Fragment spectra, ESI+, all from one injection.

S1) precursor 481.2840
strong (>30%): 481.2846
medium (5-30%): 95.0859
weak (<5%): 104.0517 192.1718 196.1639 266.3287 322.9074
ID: Composition C28H43NaO3P+; not identified further. This ion alone may not settle the call. Observed at 547 s.

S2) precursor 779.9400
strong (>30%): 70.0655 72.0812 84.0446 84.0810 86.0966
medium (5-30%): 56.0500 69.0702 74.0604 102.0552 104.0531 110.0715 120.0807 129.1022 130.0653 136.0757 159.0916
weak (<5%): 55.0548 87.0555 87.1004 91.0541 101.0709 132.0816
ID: By mass alone: 159.0916 C10H11N2+, 136.0757 C8H10NO+, 130.0653 C9H8N+, 129.1022 C6H13N2O+, 120.0807 C8H10N+, 110.0715 C5H8N3+, 102.0552 C4H8NO2+, 86.0966 C5H12N+, 84.0810 C5H10N+, 84.0446 C4H6NO+, 74.0604 C3H8NO+, 72.0812 C4H10N+, 70.0655 C4H8N+, 69.0702 C5H9+, 56.0500 C3H6N+. No formula scored well. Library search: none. Observed at 301 s.

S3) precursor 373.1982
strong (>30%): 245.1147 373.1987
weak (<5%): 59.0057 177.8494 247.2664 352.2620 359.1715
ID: Ion formula probably C20H30NaO5+. Observed at 327 s.
Assigned peaks: 245.1147 C13H18NaO3+ | 373.1987 C20H30NaO5+ precursor
Possible structures for C20H30O5 [M+Na]+ (probability): 0.12 O=C1OC(CO)(COC(=O)C2CCCCC2)CC1=CC1CCCCC1 | 0.88 something else

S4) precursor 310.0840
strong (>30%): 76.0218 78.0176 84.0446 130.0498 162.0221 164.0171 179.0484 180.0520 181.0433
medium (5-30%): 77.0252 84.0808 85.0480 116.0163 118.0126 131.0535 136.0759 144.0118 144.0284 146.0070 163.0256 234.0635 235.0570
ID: By mass alone: 136.0759 C8H10NO+, 130.0498 C5H8NO3+, 84.0808 C5H10N+, 84.0446 C4H6NO+. No formula scored well. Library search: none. Observed at 20 s.

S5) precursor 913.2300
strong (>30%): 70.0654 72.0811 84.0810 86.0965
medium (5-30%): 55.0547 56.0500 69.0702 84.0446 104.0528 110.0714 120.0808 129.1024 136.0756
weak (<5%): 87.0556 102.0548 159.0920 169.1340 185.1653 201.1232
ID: By mass alone: 136.0756 C8H10NO+, 129.1024 C6H13N2O+, 120.0808 C8H10N+, 110.0714 C5H8N3+, 86.0965 C5H12N+, 84.0810 C5H10N+, 84.0446 C4H6NO+, 72.0811 C4H10N+, 70.0654 C4H8N+, 69.0702 C5H9+, 56.0500 C3H6N+, 55.0547 C4H7+. No formula scored well. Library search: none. Observed at 319 s.

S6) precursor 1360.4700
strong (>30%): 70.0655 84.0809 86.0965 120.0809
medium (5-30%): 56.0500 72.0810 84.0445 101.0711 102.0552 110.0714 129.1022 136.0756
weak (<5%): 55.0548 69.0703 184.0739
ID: By mass alone: 136.0756 C8H10NO+, 129.1022 C6H13N2O+, 120.0809 C8H10N+, 110.0714 C5H8N3+, 102.0552 C4H8NO2+, 101.0711 C4H9N2O+, 86.0965 C5H12N+, 84.0809 C5H10N+, 84.0445 C4H6NO+, 72.0810 C4H10N+, 70.0655 C4H8N+, 56.0500 C3H6N+. No formula scored well. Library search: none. Observed at 281 s.

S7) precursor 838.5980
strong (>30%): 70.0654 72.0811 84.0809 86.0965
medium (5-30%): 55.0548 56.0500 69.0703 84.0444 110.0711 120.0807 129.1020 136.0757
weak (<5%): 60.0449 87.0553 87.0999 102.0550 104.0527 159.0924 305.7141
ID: By mass alone: 136.0757 C8H10NO+, 129.1020 C6H13N2O+, 120.0807 C8H10N+, 110.0711 C5H8N3+, 86.0965 C5H12N+, 84.0809 C5H10N+, 84.0444 C4H6NO+, 72.0811 C4H10N+, 70.0654 C4H8N+, 69.0703 C5H9+, 56.0500 C3H6N+, 55.0548 C4H7+. No formula scored well. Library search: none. Observed at 317 s.

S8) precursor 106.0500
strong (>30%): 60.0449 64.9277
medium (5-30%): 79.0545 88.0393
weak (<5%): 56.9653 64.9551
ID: Likely SERINE, NC(CO)C(=O)O (C3H7NO3, [M+H]+). Class: Carboxylic acids and derivatives. Observed at 413 s.
Assigned peaks: 60.0449 C2H6NO+ (loss of CH2O2) | 88.0393 C3H6NO2+ (loss of H2O)
Possible structures for C3H7NO3 [M+H]+ (probability): 0.82 SERINE, NC(CO)C(=O)O | 0.18 something else

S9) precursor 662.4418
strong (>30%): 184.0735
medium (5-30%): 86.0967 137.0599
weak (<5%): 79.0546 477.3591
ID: A weak lead: PS O-28:2, C34H64NO9P, [M+H]+. A better scan would help confirm this. Observed at 432 s.
Assigned peaks: 86.0967 C5H12N+ | 137.0599 C8H9O2+ | 184.0735 C5H15NO4P+

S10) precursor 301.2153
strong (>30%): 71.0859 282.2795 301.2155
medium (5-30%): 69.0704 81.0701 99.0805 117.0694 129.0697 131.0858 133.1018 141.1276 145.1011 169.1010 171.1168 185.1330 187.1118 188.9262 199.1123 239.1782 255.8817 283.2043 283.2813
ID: Composition C20H29O2+; not identified further. Observed at 352 s.
Assigned peaks: 69.0704 C5H9+ | 71.0859 C5H11+ | 81.0701 C6H9+ | 99.0805 C6H11O+ | 117.0694 C9H9+ | 129.0697 C10H9+ | 131.0858 C10H11+ | 133.1018 C10H13+ | 141.1276 C9H17O+ | 145.1011 C11H13+ | 169.1010 C13H13+ | 171.1168 C13H15+ | 185.1330 C14H17+ | 187.1118 C13H15O+ | 199.1123 C14H15O+ | 301.2155 C20H29O2+ precursor

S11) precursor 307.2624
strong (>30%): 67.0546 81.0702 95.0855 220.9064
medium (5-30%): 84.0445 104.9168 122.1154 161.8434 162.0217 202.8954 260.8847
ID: Ion formula probably C20H35O2+. Observed at 417 s.

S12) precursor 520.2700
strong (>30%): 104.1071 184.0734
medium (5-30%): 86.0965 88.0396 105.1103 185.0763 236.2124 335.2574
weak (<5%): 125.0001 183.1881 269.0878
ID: By mass alone: 104.1071 C5H14NO+, 88.0396 C3H6NO2+, 86.0965 C5H12N+. No formula scored well. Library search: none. Observed at 345 s.

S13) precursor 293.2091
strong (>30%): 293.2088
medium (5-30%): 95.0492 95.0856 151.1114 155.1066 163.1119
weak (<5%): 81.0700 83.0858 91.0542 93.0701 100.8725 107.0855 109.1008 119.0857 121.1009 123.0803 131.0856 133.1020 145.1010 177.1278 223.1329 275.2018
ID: By mass alone: 155.1066 C9H15O2+, 145.1010 C11H13+, 123.0803 C8H11O+, 121.1009 C9H13+, 109.1008 C8H13+, 107.0855 C8H11+, 95.0856 C7H11+, 93.0701 C7H9+, 91.0542 C7H7+, 83.0858 C6H11+, 81.0700 C6H9+. No formula scored well. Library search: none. Observed at 319 s.

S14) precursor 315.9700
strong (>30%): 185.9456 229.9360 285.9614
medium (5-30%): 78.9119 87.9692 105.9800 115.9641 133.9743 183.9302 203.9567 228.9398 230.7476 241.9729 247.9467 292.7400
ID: Likely inorganic or metal-containing ion. Observed at 415 s.

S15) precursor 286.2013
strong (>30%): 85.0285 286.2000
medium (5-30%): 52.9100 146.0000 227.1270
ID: Ion formula probably C15H28NO4+. Observed at 204 s.
Assigned peaks: 85.0285 C4H5O2+ | 227.1270 C12H19O4+ (loss of C3H9N) | 286.2000 C15H28NO4+ precursor

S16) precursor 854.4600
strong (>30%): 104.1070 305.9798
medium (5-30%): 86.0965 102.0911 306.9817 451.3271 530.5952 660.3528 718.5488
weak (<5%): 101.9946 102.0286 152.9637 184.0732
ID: By mass alone: 104.1070 C5H14NO+, 102.0911 C5H12NO+, 86.0965 C5H12N+. No formula scored well. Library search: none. Observed at 553 s.

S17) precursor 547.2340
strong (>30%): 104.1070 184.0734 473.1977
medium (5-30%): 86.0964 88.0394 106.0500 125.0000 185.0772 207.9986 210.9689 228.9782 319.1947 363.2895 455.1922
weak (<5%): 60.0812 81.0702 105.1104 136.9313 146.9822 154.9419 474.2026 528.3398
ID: By mass alone: 106.0500 C3H8NO3+, 104.1070 C5H14NO+, 88.0394 C3H6NO2+, 86.0964 C5H12N+. No formula scored well. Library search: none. Observed at 377 s.

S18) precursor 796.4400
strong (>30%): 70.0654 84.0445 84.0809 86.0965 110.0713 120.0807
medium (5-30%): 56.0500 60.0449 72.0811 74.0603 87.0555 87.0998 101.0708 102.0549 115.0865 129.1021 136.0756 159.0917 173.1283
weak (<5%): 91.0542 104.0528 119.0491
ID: By mass alone: 173.1283 C8H17N2O2+, 159.0917 C10H11N2+, 136.0756 C8H10NO+, 129.1021 C6H13N2O+, 120.0807 C8H10N+, 115.0865 C5H11N2O+, 110.0713 C5H8N3+, 102.0549 C4H8NO2+, 101.0708 C4H9N2O+, 87.0555 C3H7N2O+, 86.0965 C5H12N+, 84.0809 C5H10N+, 84.0445 C4H6NO+, 74.0603 C3H8NO+, 72.0811 C4H10N+, 70.0654 C4H8N+, 60.0449 C2H6NO+, 56.0500 C3H6N+. No formula scored well. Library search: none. Observed at 272 s.

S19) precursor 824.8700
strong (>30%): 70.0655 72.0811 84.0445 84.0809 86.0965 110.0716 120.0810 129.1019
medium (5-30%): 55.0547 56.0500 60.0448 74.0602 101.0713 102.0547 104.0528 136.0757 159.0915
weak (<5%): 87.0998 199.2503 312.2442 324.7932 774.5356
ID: By mass alone: 159.0915 C10H11N2+, 136.0757 C8H10NO+, 120.0810 C8H10N+, 110.0716 C5H8N3+, 102.0547 C4H8NO2+, 101.0713 C4H9N2O+, 86.0965 C5H12N+, 84.0809 C5H10N+, 84.0445 C4H6NO+, 74.0602 C3H8NO+, 72.0811 C4H10N+, 70.0655 C4H8N+, 60.0448 C2H6NO+, 56.0500 C3H6N+, 55.0547 C4H7+. No formula scored well. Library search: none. Observed at 292 s.

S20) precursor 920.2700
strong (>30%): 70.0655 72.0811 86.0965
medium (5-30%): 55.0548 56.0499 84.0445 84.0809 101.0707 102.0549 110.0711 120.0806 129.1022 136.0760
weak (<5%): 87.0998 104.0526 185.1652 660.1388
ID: By mass alone: 136.0760 C8H10NO+, 129.1022 C6H13N2O+, 120.0806 C8H10N+, 110.0711 C5H8N3+, 102.0549 C4H8NO2+, 101.0707 C4H9N2O+, 86.0965 C5H12N+, 84.0809 C5H10N+, 84.0445 C4H6NO+, 72.0811 C4H10N+, 70.0655 C4H8N+, 56.0499 C3H6N+, 55.0548 C4H7+. No formula scored well. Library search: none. Observed at 321 s.

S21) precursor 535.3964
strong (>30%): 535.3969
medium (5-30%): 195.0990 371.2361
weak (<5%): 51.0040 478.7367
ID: Ion formula probably C30H56NaO6+. Observed at 556 s.
Assigned peaks: 195.0990 C9H16NaO3+ | 535.3969 C30H56NaO6+ precursor

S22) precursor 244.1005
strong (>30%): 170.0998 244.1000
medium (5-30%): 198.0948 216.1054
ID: Ion C11H18NO3S+, likely [M+H]+ of C11H17NO3S; structure open. Observed at 189 s.
Assigned peaks: 170.0998 C9H16NS+ (loss of C2H2O3) | 198.0948 C10H16NOS+ (loss of CH2O2) | 216.1054 C10H18NO2S+ (loss of CO) | 244.1000 C11H18NO3S+ precursor

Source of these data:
Source: Mus musculus
MS platform: Q Exactive
Preparation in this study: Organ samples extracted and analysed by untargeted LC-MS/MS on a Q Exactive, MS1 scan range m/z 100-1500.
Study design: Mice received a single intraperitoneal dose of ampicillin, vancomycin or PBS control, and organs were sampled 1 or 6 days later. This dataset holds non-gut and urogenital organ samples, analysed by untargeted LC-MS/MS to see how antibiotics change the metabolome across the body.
Run details: sex: female
Study: ABX 3D Mouse Plates 22-28
